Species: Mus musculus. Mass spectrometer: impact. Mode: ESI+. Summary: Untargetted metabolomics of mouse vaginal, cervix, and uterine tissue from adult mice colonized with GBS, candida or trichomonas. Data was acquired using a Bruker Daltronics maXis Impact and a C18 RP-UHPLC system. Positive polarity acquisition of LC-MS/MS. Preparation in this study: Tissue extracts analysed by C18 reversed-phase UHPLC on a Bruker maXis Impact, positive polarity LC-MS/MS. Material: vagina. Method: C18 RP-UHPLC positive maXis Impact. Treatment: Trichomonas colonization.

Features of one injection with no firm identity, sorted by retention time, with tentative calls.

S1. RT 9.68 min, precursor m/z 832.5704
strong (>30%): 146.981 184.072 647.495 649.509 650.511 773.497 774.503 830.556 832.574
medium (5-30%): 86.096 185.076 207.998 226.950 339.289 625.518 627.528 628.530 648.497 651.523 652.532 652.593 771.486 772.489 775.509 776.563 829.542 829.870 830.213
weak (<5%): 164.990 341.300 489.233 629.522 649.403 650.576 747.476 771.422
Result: Best ion formula, uncertain: C46H82NNaO8P+. What was isolated is the M+2 isotope of that ion.

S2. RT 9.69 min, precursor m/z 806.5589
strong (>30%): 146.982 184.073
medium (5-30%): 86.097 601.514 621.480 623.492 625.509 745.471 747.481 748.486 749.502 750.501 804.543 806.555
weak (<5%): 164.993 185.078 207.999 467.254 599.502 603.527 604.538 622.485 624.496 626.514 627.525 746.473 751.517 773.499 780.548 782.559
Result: Best ion formula, uncertain: C46H79NO8P+. What was isolated is the M+2 isotope of that ion.

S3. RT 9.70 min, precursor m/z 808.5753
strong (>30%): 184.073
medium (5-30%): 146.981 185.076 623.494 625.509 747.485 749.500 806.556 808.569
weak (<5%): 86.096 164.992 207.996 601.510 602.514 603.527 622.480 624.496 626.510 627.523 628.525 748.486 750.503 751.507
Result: Best ion formula, uncertain: C46H81NO8P+. What was isolated is the M+2 isotope of that ion.

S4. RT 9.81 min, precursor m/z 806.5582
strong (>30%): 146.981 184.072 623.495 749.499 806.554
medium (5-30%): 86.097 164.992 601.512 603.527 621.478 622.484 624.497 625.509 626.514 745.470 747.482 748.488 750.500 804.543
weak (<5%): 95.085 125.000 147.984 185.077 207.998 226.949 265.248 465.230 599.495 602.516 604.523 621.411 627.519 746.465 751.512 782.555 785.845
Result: Best ion formula, uncertain: C46H79NO8P+. What was isolated is the M+2 isotope of that ion.

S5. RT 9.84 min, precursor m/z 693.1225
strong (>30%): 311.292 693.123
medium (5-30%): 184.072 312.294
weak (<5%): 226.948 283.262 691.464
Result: Reads as inorganic or metal-containing ion. This scan alone may not settle the call. Confidence 0.78.

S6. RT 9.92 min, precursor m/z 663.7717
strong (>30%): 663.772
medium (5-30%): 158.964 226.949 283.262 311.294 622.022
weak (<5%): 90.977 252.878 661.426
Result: Reads as inorganic or metal-containing ion. This scan alone may not settle the call. Confidence 0.77.

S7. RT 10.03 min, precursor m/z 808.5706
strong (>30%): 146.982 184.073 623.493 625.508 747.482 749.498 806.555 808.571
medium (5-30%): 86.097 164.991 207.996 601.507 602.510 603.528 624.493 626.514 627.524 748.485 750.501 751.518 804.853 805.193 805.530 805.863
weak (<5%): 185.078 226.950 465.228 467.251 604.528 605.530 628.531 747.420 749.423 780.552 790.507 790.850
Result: Best ion formula, uncertain: C46H81NO8P+. What was isolated is the M+2 isotope of that ion.

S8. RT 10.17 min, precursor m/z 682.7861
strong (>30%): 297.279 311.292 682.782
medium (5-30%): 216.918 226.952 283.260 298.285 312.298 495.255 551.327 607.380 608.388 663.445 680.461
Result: Reads as inorganic or metal-containing ion. This scan alone may not settle the call. Confidence 0.78.
